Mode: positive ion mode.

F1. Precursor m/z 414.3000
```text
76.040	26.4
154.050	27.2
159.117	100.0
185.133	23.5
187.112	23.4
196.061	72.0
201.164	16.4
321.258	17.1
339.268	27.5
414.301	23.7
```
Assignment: Ion C26H40NO3+, likely [M+H-2H2O]+ of C26H43NO5; structure open. Class: Steroids and steroid derivatives. Estimated probability 0.76. Retention 678 s.
Annotated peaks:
  76.040 C2H6NO2+
  154.050 C7H8NO3+
  159.117 C12H15+
  185.133 C14H17+
  187.112 C13H15O+
  201.164 C15H21+
  321.258 C24H33+ loss of C2H7NO3
  339.268 C24H35O+ loss of C2H5NO2
  414.301 C26H40NO3+ precursor

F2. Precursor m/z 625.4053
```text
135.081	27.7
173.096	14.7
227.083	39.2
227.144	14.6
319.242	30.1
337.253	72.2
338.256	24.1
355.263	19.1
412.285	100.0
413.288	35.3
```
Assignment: Ion C33H57N2O9+, likely [M+NH4]+ of C33H53NO9; structure open. Estimated probability 0.82. Retention 678 s.
Structure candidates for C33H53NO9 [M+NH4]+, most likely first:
  CC(CCC(=O)NCC(=O)O)C1CCC2C3C(O)CC4CC(OC(=O)CCCCCC(=O)O)CCC4(C)C3CC(O)C12C (in silico): 0.21
  not listed: 0.79
Annotated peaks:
  135.081 C9H11O+
  173.096 C12H13O+
  227.144 C16H19O+
  319.242 C24H31+
  337.253 C24H33O+
  355.263 C24H35O2+
  412.285 C23H40O6+•

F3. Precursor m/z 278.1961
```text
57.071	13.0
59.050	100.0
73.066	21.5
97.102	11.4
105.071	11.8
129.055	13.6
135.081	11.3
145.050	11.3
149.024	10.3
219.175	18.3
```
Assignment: Ion C13H28NO5+, likely [M+NH4]+ of C13H24O5; structure open. Estimated probability 0.79. Retention 678 s.
Annotated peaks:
  57.071 C4H9+
  59.050 C3H7O+
  73.066 C4H9O+
  97.102 C7H13+
  105.071 C8H9+
  129.055 C6H9O3+
  135.081 C9H11O+
  145.050 C6H9O4+

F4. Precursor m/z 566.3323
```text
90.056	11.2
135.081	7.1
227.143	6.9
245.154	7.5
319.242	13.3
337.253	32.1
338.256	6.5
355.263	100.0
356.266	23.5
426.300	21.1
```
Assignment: [M+H]+ of C30H47NO9; a weak lead is CC(CCC(=O)NCC(=O)O)C1CCC2C3C(O)CC4CC(OC(=O)CCC(=O)O)CCC4(C)C3CC(O)C12C or something close to it. Class: Steroids and steroid derivatives. Estimated probability 0.52. Retention 680 s.
Structure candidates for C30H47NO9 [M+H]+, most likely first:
  CC(CCC(=O)NCC(=O)O)C1CCC2C3C(O)CC4CC(OC(=O)CCC(=O)O)CCC4(C)C3CC(O)C12C: 0.35
  not listed: 0.65
Annotated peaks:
  90.056 C3H8NO2+
  135.081 C9H11O+
  227.143 C16H19O+
  245.154 C16H21O2+
  337.253 C24H33O+
  355.263 C24H35O2+
  426.300 C27H40NO3+

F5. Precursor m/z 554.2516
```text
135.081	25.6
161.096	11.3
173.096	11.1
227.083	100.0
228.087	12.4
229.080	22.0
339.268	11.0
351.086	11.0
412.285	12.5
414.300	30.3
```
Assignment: Best ion formula, uncertain: C28H41ClNO8+. Estimated probability 0.68. Retention 680 s.
Annotated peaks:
  135.081 C9H11O+
  161.096 C11H13O+
  173.096 C12H13O+
  227.083 C12H16ClO2+
  351.086 C14H20ClO8+
  412.285 C26H38NO3+
  414.300 C26H40NO3+

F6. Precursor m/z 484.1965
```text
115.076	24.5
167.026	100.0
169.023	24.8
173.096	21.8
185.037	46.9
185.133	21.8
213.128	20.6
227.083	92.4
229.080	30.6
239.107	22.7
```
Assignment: Ion C26H30NO8+, likely [M+H]+ of C26H29NO8; structure open. A better scan would help confirm this. Estimated probability 0.81. Retention 681 s.
Annotated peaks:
  115.076 C6H11O2+
  173.096 C12H13O+
  185.133 C14H17+
  213.128 C15H17O+
  239.107 C16H15O2+

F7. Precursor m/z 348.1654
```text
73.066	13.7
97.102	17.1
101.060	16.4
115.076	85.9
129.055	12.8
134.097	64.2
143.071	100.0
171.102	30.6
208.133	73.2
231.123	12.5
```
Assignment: Best ion formula, uncertain: C15H26NO8+. Estimated probability 0.79. Retention 683 s.
Annotated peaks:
  73.066 C4H9O+
  97.102 C7H13+
  101.060 C5H9O2+
  115.076 C6H11O2+
  129.055 C6H9O3+
  171.102 C9H15O3+
  208.133 C12H18NO2+
  231.123 C11H19O5+

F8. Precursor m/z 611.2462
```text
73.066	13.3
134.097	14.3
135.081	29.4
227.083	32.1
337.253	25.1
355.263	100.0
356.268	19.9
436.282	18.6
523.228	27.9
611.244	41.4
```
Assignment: Small ions: 135.081 C9H11O+, 134.097 C9H12N+. No confident formula. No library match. Retention 684 s.

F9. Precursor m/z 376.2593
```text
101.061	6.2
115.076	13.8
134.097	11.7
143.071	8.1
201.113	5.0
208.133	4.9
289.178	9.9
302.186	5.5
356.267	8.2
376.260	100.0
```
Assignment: Ion C21H34N3O3+, likely [M+H]+ of C21H33N3O3; structure open. Estimated probability 0.70. Retention 685 s.
Structure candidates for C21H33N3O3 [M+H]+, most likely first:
  CC(C)(C)C(=O)Nc1cc(NC(=O)C(C)(C)C)cc(NC(=O)C(C)(C)C)c1: 0.36
  not listed: 0.64
Annotated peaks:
  101.061 C5H9O2+
  115.076 C6H11O2+
  134.097 C9H12N+
  208.133 C12H18NO2+
  302.186 C17H24N3O2+ loss of C4H10O
  376.260 C21H34N3O3+ precursor

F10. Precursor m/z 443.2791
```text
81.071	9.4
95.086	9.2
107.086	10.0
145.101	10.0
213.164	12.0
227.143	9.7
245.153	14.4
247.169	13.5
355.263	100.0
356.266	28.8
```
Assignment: Best ion formula, uncertain: C27H39O5+. Estimated probability 0.54. Retention 685 s.
Structure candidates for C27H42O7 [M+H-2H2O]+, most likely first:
  CC(=O)C(=O)OC1CCC2(C)C(C1)CC(O)C1C2CC(O)C2(C)C(C(C)CCC(=O)O)CCC12: 0.23
  COC(=O)CCC(C)C1CCC2C3C(OC=O)CC4CC(O)CCC4(C)C3CC(OC=O)C12C: 0.04
  not listed: 0.73
Annotated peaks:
  81.071 C6H9+
  95.086 C7H11+
  107.086 C8H11+
  145.101 C11H13+
  213.164 C16H21+
  227.143 C16H19O+
  245.153 C16H21O2+
  247.169 C16H23O2+
  355.263 C24H35O2+ loss of C3H4O3

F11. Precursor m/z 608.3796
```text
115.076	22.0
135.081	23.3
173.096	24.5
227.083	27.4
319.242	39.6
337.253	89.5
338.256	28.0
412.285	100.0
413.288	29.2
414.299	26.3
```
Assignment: Ion C33H54NO9+, likely [M+H]+ of C33H53NO9; structure open. Estimated probability 0.82. Retention 686 s.
Structure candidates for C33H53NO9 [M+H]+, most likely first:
  CC(CCC(=O)NCC(=O)O)C1CCC2C3C(O)CC4CC(OC(=O)CCCCCC(=O)O)CCC4(C)C3CC(O)C12C (in silico): 0.12
  CC(CCC(=O)NCC(=O)O)C1CCC2C3C(O)CC4CC(O)CCC4(C)C3CC(OC(=O)CCCCCC(=O)O)C12C (in silico): 0.03
  not listed: 0.85
Annotated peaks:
  115.076 C6H11O2+
  135.081 C9H11O+
  173.096 C12H13O+
  319.242 C24H31+
  337.253 C24H33O+
  412.285 C26H38NO3+

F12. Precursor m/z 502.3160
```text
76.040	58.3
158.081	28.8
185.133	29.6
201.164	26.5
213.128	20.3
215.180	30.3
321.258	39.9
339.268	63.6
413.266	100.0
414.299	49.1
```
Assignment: Best ion formula, uncertain: C29H44NO6+. Another ion of the same compound would help confirm this. Estimated probability 0.77. Retention 687 s.
Annotated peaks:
  76.040 C2H6NO2+
  158.081 C7H12NO3+
  185.133 C14H17+
  201.164 C15H21+
  213.128 C15H17O+
  215.180 C16H23+
  321.258 C24H33+
  339.268 C24H35O+

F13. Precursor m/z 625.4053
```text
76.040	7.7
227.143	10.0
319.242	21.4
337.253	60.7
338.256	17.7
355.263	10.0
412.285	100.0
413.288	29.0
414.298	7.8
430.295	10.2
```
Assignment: Ion C33H57N2O9+, likely [M+NH4]+ of C33H53NO9; structure open. Estimated probability 0.83. Retention 689 s.
Structure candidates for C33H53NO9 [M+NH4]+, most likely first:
  CC(CCC(=O)NCC(=O)O)C1CCC2C3C(O)CC4CC(OC(=O)CCCCCC(=O)O)CCC4(C)C3CC(O)C12C (in silico): 0.21
  not listed: 0.79
Annotated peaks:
  76.040 C2H6NO2+
  227.143 C16H19O+
  319.242 C24H31+
  337.253 C24H33O+
  355.263 C24H35O2+
  412.285 C23H40O6+•
  430.295 C26H40NO4+

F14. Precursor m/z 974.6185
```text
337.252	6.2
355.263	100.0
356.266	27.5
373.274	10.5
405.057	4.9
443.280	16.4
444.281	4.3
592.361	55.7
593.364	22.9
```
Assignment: Best ion formula, uncertain: C54H88NO14+. Another ion of the same compound would help confirm this. Estimated probability 0.50. Retention 696 s.
Annotated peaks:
  355.263 C24H35O2+
  373.274 C24H37O3+
  443.280 C27H39O5+
  592.361 C33H52O9+•

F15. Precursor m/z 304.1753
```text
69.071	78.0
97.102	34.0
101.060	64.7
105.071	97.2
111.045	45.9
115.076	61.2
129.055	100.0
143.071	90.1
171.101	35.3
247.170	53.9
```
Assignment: Ion C14H26NO6+, likely [M+NH4]+ of C14H22O6; structure open. Estimated probability 0.76. Retention 696 s.
Annotated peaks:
  69.071 C5H9+
  97.102 C7H13+
  101.060 C5H9O2+
  105.071 C8H9+
  111.045 C6H7O2+
  115.076 C6H11O2+
  129.055 C6H9O3+
  171.101 C9H15O3+

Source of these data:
Organism: Fusarium fujikuroi
MS platform: Q Exactive
Study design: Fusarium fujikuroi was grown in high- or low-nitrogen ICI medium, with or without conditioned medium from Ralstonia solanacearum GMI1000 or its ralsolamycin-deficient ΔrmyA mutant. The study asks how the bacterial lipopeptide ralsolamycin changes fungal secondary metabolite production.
Run details: medium: high-nitrogen ICI medium (60 mM NH4NO3); material: culture extract; treatment: conditioned medium of R. solanacearum GMI1000 (ralsolamycin producer)
Dataset: Fusarium
